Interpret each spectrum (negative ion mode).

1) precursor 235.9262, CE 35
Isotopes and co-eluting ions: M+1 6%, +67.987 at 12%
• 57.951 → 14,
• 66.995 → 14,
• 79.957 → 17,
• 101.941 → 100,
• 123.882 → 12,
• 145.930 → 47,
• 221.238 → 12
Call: Reads as inorganic or metal-containing ion. Estimated probability 0.80. Eluted at 539 s.

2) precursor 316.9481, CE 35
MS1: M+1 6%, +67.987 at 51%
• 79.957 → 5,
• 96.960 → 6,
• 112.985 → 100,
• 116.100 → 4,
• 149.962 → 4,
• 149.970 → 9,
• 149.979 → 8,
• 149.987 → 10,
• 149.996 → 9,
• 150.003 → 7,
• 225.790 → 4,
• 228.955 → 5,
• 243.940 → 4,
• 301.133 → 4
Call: Reads as inorganic or metal-containing ion. Estimated probability 0.80. Eluted at 539 s.

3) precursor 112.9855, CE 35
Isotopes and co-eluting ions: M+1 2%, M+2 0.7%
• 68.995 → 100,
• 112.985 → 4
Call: [M-H]- of C2HF3O2; best candidate, uncertain: Trifluoroacetic acid, O=C(O)C(F)(F)F. Likely class: Carboxylic acids and derivatives. Estimated probability 0.53. Eluted at 539 s.
Chance of each structure for C2HF3O2 [M-H]-: 53% Trifluoroacetic acid, O=C(O)C(F)(F)F; 4% 2,2-difluoro-2-hydroxyacetyl fluoride, O=C(F)C(O)(F)F; 43% not listed
Peak formulas, by exact mass: 68.995: CF3-; 112.985: C2F3O2- precursor

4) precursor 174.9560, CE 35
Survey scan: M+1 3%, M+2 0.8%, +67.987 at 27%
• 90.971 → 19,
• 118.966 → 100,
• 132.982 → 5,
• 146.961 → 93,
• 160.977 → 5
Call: Likely calcium adduct ion: CaC3H3O6-. Estimated probability 0.89. Eluted at 539 s.

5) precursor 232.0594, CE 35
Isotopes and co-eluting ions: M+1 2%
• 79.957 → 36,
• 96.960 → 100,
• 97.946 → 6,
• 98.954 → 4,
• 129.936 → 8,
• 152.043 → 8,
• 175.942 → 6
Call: Reads as inorganic or metal-containing ion. Estimated probability 0.80. Eluted at 539 s.

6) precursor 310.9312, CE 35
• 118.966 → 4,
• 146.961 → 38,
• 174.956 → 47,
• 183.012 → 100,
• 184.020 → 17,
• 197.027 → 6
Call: Reads as inorganic or metal-containing ion. This scan alone may not settle the call. Estimated probability 0.78. The spectrum may be mixed. Eluted at 539 s.

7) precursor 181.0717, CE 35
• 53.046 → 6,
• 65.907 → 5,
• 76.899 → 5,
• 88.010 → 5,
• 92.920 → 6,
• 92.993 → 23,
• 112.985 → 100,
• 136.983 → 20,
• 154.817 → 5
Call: Best ion formula, uncertain: C6H13O6-. Much of the strong signal is not assigned to this ion. The spectrum may be mixed. Eluted at 540 s.

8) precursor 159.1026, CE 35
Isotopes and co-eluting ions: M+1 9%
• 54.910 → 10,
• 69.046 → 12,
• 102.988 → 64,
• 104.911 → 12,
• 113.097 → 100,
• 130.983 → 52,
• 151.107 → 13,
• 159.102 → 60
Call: Best ion formula, uncertain: C8H15O3-. Eluted at 540 s.

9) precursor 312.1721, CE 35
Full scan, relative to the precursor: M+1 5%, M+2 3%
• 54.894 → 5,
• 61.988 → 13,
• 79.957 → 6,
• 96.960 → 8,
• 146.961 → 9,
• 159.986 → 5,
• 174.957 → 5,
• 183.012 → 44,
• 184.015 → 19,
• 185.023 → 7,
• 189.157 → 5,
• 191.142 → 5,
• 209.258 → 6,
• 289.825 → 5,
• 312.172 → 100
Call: Composition C17H27O3S-; not identified further. What was isolated is the M+1 isotope of that ion. Eluted at 540 s.

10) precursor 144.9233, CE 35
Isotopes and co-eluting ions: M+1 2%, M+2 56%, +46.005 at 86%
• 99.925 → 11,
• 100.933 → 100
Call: Reads as inorganic or metal-containing ion. Estimated probability 0.80. Eluted at 540 s.

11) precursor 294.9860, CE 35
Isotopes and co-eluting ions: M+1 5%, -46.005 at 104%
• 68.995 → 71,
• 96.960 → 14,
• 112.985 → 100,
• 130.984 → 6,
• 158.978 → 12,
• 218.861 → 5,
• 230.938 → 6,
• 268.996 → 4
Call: Reads as inorganic or metal-containing ion. Estimated probability 0.80. Eluted at 540 s.

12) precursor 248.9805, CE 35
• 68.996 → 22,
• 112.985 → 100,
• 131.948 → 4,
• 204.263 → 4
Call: Reads as inorganic or metal-containing ion. Estimated probability 0.65. The spectrum may be mixed. Eluted at 540 s.

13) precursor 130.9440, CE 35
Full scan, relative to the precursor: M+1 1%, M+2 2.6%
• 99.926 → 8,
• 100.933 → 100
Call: Reads as inorganic or metal-containing ion. Estimated probability 0.80. Eluted at 541 s.

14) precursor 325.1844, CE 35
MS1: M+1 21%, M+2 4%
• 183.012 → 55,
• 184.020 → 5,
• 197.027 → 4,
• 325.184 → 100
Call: [M-H]- of C18H30O3S; a weak lead is 4-dodecan-6-ylbenzenesulfonic acid, CCCCCCC(CCCCC)c1ccc(S(=O)(=O)O)cc1 or something close to it. Likely class: Benzene and substituted derivatives. Estimated probability 0.52. Eluted at 541 s.
Chance of each structure for C18H30O3S [M-H]-: 30% 4-dodecan-3-ylbenzenesulfonic acid, CCCCCCCCCC(CC)c1ccc(S(=O)(=O)O)cc1; 9% 4-dodecan-2-ylbenzenesulfonic acid, CCCCCCCCCCC(C)c1ccc(S(=O)(=O)O)cc1; 3% 4-dodecan-6-ylbenzenesulfonic acid, CCCCCCC(CCCCC)c1ccc(S(=O)(=O)O)cc1; 3% 4-(4,6,8-trimethylnonan-3-yl)benzenesulfonic acid, CCC(c1ccc(S(=O)(=O)O)cc1)C(C)CC(C)CC(C)C; 55% not listed
Peak formulas, by exact mass: 183.012: C8H7O3S-; 197.027: C9H9O3S-; 325.184: C18H29O3S- precursor

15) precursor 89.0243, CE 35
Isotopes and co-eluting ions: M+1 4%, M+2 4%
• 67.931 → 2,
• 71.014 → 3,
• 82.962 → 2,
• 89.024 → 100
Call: Best ion formula, uncertain: C3H5O3-. Eluted at 541 s.

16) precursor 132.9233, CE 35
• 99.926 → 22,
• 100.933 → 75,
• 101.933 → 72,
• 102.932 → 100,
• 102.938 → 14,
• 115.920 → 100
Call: Reads as inorganic or metal-containing ion. Estimated probability 0.80. Eluted at 541 s.

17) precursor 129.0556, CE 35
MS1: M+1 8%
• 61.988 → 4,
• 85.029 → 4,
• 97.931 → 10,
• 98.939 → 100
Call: Best ion formula, uncertain: C6H9O3-. This scan alone may not settle the call. Much of the strong signal is not assigned to this ion. Eluted at 541 s.

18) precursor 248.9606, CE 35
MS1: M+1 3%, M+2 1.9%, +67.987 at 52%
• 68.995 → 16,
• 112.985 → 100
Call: Reads as inorganic or metal-containing ion. Estimated probability 0.65. Eluted at 542 s.

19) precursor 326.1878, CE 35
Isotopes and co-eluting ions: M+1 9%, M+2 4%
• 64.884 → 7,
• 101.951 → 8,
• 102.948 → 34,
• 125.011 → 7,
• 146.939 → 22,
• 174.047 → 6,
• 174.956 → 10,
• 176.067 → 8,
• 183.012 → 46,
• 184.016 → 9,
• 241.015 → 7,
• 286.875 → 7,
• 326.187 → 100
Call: Composition C18H29O3S-; not identified further. What was isolated is the M+1 isotope of that ion. Eluted at 542 s.

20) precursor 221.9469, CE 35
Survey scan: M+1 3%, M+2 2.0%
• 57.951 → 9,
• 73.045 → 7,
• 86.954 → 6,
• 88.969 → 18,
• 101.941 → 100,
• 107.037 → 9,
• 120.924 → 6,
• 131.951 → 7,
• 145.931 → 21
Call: Reads as inorganic or metal-containing ion. Estimated probability 0.80. Eluted at 542 s.

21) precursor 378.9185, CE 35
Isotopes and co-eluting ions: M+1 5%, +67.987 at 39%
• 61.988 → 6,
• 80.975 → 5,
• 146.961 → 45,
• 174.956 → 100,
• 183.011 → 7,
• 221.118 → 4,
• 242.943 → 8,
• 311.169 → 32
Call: Reads as inorganic or metal-containing ion. Estimated probability 0.80. Eluted at 542 s.

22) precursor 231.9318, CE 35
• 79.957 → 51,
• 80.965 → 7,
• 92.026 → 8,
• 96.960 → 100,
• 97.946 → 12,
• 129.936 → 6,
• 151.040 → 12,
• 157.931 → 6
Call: Reads as inorganic or metal-containing ion. This scan alone may not settle the call. Estimated probability 0.78. The spectrum may be mixed. Eluted at 542 s.

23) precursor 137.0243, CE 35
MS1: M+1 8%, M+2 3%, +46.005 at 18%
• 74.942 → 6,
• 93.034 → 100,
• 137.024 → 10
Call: Ion C7H5O3-, likely [M-H]- of C7H6O3; structure open. This scan alone may not settle the call. Estimated probability 0.91. Eluted at 542 s.
Chance of each structure for C7H6O3 [M-H]-: 34% Salicylic acid, O=C(O)c1ccccc1O; 7% 4-Hydroxybenzoic acid, O=C(O)c1ccc(O)cc1; 3% 3-(furan-3-yl)prop-2-enoic acid, O=C(O)C=Cc1ccoc1; 56% not listed
Peak formulas, by exact mass: 93.034: C6H5O-; 137.024: C7H5O3- precursor

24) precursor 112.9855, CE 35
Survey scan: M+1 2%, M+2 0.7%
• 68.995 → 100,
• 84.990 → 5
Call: Likely Trifluoroacetic acid, O=C(O)C(F)(F)F (C2HF3O2, [M-H]-). Estimated probability 0.81. Eluted at 543 s.
Chance of each structure for C2HF3O2 [M-H]-: 81% Trifluoroacetic acid, O=C(O)C(F)(F)F; 19% not listed
Peak formulas, by exact mass: 68.995: CF3-; 84.990: CF3O-

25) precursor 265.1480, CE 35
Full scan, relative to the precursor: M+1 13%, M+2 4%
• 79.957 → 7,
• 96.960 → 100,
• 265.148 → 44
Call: Likely Dodecyl sulfate, CCCCCCCCCCCCOS(=O)(=O)O or a close isomer (C12H26O4S, [M-H]-). Likely class: Organic sulfuric acids and derivatives. Estimated probability 0.73. Eluted at 543 s.
Chance of each structure for C12H26O4S [M-H]-: 73% Dodecyl sulfate, CCCCCCCCCCCCOS(=O)(=O)O; 27% not listed
Peak formulas, by exact mass: 96.960: HO4S-; 265.148: C12H25O4S- precursor

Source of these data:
Sample origin: Homo sapiens
Acquired on: Thermo Fusion Tribrid Orbitrap
Clinical group: ulcerative colitis
Treatment: after FMT-AID
Material: colon biopsy
This injection: factor: Post-FMT; chromatography: Reversed phase; ACQUITY UPLC CSH C18 (100 x 1 mm, 1.7 um); sample source: Biopsy
Dataset: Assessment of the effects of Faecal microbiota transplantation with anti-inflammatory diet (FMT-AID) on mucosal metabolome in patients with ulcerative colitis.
